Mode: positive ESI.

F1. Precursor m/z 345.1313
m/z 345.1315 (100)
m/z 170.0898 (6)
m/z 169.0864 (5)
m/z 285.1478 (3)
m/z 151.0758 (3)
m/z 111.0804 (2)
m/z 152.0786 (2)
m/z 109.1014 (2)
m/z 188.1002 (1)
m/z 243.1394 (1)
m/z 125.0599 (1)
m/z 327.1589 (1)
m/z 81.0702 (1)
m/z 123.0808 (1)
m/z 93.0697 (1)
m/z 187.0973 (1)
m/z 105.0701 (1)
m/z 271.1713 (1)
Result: Best ion formula, uncertain: C17H22NaO6+. RT = 9.5 min.
Assigned peaks: 345.1315 = precursor; 187.0973 = C9H15O4+; 169.0864 = C9H13O3+; 151.0758 = C9H11O2+; 125.0599 = C7H9O2+; 123.0808 = C8H11O+; 111.0804 = C7H11O+; 109.1014 = C8H13+; 105.0701 = C8H9+; 93.0697 = C7H9+; 81.0702 = C6H9+

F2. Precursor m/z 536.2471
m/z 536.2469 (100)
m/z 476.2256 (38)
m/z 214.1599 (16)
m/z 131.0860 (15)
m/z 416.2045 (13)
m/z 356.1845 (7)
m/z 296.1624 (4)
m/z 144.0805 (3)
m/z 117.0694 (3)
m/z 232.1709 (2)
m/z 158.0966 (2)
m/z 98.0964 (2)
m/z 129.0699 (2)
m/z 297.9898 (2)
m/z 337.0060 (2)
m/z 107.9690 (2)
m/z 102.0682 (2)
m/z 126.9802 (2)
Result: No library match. Formula: undetermined. Mass differences fit C2H4O2 to 476.2256, C6H12O6 to 356.1845. Low-mass fragments fit 158.0966 C11H12N+, 144.0805 C10H10N+, 131.0860 C10H11+, 117.0694 C9H9+. RT = 9.5 min

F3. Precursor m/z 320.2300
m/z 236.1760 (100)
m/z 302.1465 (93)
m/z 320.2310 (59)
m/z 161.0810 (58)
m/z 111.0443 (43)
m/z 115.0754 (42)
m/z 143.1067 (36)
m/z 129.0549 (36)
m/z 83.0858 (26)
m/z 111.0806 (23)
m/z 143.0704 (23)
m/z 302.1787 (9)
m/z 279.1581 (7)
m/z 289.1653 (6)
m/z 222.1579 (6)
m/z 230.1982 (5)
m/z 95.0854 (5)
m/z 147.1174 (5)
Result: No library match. Formula: undetermined. Low-mass fragments fit 143.1067 C8H15O2+, 115.0754 C6H11O2+, 111.0806 C7H11O+, 111.0443 C6H7O2+, 95.0854 C7H11+, 83.0858 C6H11+. RT = 9.6 min

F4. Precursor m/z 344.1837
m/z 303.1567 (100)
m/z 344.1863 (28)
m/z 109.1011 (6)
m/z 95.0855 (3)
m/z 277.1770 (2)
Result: Best ion formula, uncertain: C18H27NNaO4+. Another ion of the same compound would help confirm this. RT = 9.7 min.
Assigned peaks: 344.1863 = precursor; 303.1567 = C16H24NaO4+; 109.1011 = C8H13+

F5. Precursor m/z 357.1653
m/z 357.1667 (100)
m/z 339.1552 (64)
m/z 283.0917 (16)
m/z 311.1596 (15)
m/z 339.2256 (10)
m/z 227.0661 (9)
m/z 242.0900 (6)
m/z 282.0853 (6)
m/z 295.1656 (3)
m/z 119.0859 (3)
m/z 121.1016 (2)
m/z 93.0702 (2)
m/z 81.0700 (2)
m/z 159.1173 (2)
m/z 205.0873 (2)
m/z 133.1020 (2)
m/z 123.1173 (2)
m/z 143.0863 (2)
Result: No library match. Ranked ion formulas (unconfirmed): C16H25N2O7+ (90% of fragment height). If right, neutral C16H24N2O7, [M+H]+. If C16H25N2O7+: peaks explained: 339.1552 C16H23N2O6+, 311.1596 C15H23N2O5+, 295.1656 C15H23N2O4+, 283.0917 C12H15N2O6+, 227.0661 C9H11N2O5+, 119.0859 C9H11+. Mass differences fit H2O to 339.1552, CH2O2 to 311.1596. RT = 9.7 min

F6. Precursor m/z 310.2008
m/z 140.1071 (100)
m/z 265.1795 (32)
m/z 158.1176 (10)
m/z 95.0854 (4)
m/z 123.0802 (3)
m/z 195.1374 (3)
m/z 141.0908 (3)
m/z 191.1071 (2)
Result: Best ion formula, uncertain: C17H28NO4+. RT = 9.8 min.
Assigned peaks: 265.1795 = C16H25O3+; 158.1176 = C8H16NO2+; 140.1071 = C8H14NO+

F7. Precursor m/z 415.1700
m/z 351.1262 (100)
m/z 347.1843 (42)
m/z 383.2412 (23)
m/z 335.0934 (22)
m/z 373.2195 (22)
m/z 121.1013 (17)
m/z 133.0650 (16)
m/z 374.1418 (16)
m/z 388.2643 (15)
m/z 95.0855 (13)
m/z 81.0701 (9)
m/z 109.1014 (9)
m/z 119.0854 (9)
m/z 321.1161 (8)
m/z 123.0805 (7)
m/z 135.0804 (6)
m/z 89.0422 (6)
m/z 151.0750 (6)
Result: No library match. Formula: undetermined. Low-mass fragments fit 135.0804 C9H11O+, 123.0805 C8H11O+, 121.1013 C9H13+, 119.0854 C9H11+, 109.1014 C8H13+, 95.0855 C7H11+, 81.0701 C6H9+. RT = 10.0 min

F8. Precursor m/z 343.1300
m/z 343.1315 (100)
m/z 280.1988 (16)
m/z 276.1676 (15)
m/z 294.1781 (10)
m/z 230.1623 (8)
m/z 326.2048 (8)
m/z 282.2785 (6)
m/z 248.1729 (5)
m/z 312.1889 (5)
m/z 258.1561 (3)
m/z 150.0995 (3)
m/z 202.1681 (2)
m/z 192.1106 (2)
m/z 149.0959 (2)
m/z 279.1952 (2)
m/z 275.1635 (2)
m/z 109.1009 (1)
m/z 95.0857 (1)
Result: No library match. Formula: undetermined. Low-mass fragments fit 109.1009 C8H13+, 95.0857 C7H11+. RT = 10.0 min

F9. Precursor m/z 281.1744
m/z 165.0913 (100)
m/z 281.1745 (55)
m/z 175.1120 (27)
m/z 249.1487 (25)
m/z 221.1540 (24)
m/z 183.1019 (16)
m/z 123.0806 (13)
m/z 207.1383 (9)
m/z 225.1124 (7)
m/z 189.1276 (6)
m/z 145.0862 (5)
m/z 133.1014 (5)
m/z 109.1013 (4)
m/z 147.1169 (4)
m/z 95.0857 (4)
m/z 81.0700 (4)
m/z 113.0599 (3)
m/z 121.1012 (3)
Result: C16H25O4+; most likely C16H24O4 as [M+H]+. No structure assigned. RT = 10.0 min.
Assigned peaks: 281.1745 = precursor; 249.1487 = C15H21O3+; 225.1124 = C12H17O4+; 221.1540 = C14H21O2+; 207.1383 = C13H19O2+; 189.1276 = C13H17O+; 183.1019 = C10H15O3+; 175.1120 = C12H15O+; 165.0913 = C10H13O2+; 145.0862 = C7H13O3+; 133.1014 = C10H13+; 123.0806 = C8H11O+

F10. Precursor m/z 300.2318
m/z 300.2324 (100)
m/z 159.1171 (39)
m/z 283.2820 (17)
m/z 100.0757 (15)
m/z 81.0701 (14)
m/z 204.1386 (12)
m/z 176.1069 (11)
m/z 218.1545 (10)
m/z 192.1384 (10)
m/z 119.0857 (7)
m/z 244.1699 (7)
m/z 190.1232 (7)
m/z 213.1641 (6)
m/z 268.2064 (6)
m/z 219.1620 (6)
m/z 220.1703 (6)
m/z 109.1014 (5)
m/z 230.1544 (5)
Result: Best ion formula, uncertain: C20H30NO+. RT = 10.1 min.
Assigned peaks: 300.2324 = precursor; 268.2064 = C19H26N+; 244.1699 = C16H22NO+; 230.1544 = C15H20NO+; 220.1703 = C14H22NO+; 219.1620 = C14H21NO+•; 218.1545 = C14H20NO+; 213.1641 = C16H21+; 204.1386 = C13H18NO+; 192.1384 = C12H18NO+; 190.1232 = C12H16NO+; 176.1069 = C11H14NO+; 159.1171 = C12H15+; 119.0857 = C9H11+; 109.1014 = C8H13+; 100.0757 = C5H10NO+; 81.0701 = C6H9+

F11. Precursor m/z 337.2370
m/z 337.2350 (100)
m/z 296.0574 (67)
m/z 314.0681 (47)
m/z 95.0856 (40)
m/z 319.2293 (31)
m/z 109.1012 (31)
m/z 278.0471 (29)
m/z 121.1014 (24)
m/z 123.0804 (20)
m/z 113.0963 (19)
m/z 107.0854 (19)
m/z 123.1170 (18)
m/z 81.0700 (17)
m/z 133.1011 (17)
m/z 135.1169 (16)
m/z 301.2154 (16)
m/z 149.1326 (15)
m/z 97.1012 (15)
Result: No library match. Formula: undetermined. Mass differences fit 2 H2O to 301.2154. Low-mass fragments fit 149.1326 C11H17+, 135.1169 C10H15+, 133.1011 C10H13+, 123.1170 C9H15+, 123.0804 C8H11O+, 121.1014 C9H13+, 113.0963 C7H13O+, 109.1012 C8H13+, 107.0854 C8H11+, 97.1012 C7H13+, 95.0856 C7H11+, 81.0700 C6H9+. RT = 10.3 min

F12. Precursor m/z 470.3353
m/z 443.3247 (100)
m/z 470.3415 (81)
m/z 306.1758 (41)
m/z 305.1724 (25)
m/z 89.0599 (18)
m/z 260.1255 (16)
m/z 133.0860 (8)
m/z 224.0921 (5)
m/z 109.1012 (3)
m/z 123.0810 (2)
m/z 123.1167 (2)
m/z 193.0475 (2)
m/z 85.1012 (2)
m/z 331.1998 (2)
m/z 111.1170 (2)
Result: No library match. Formula: undetermined. Mass differences fit HCN to 443.3247. Low-mass fragments fit 133.0860 C6H13O3+, 89.0599 C4H9O2+. Possible markers: 89.0599 (polyethylene glycol unit). RT = 10.8 min

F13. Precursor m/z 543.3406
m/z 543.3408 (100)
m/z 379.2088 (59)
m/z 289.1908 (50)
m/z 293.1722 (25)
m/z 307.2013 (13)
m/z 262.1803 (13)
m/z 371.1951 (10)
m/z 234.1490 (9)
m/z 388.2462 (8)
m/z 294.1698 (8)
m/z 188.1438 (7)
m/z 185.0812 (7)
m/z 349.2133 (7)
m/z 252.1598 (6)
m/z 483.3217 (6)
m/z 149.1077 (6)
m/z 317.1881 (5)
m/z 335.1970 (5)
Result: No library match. Formula: undetermined. Low-mass fragments fit 149.1077 C9H13N2+. RT = 10.9 min

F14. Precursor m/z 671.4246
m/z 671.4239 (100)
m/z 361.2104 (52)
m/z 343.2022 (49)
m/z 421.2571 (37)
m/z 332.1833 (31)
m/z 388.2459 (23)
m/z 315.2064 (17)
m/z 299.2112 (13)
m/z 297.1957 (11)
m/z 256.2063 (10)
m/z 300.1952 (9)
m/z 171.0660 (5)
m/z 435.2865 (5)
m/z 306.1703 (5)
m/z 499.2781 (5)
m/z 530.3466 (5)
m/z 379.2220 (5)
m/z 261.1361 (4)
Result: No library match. Ranked ion formulas (unconfirmed): C36H60N2NaO8+ (100% of fragment height). RT = 11.2 min

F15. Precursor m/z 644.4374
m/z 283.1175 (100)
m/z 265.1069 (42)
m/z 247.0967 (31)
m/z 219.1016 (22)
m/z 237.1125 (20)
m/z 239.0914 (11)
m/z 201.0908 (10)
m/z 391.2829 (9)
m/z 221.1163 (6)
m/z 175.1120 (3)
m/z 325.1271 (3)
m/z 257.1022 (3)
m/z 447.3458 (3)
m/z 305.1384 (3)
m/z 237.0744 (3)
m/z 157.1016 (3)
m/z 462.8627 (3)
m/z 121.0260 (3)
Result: Best ion formula, uncertain: C34H62NO10+. RT = 11.3 min.
Assigned peaks: 283.1175 = C14H19O6+; 265.1069 = C14H17O5+; 247.0967 = C14H15O4+; 239.0914 = C12H15O5+; 237.1125 = C13H17O4+; 219.1016 = C13H15O3+; 201.0908 = C13H13O2+

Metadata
Species: Pseudo-nitzschia delicatissima
Mass spectrometer: Q-Exactive
Study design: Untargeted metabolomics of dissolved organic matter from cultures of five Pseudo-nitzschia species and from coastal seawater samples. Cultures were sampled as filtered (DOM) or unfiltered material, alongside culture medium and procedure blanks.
Sample: extract: filtered (DOM); material: culture dissolved organic matter
Study: Pseudonitzschia Metabolomes
